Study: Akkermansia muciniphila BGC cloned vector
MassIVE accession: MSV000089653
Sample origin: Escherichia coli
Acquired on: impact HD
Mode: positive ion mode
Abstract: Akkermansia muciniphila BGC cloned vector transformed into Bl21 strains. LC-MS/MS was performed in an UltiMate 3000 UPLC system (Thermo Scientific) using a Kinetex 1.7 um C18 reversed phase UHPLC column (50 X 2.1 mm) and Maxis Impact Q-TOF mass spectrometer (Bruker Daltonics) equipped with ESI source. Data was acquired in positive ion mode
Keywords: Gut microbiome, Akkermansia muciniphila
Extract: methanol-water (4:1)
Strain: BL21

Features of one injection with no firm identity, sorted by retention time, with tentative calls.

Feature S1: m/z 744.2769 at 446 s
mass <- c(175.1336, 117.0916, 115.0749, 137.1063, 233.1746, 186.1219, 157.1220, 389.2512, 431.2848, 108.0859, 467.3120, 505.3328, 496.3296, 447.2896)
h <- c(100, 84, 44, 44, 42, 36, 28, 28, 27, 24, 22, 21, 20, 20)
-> By mass alone: 117.0916 C6H13O2+.

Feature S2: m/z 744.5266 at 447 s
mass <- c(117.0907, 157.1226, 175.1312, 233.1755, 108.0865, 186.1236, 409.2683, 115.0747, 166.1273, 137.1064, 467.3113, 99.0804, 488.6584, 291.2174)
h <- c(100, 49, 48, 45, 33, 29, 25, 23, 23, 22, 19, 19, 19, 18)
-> By mass alone: 157.1226 C9H17O2+, 99.0804 C6H11O+.

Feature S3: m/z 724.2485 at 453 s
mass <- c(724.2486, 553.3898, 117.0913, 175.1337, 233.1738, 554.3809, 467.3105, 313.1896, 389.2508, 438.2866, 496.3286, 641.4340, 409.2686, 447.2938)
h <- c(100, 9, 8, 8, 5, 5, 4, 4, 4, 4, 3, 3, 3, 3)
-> By mass alone: 117.0913 C6H13O2+.
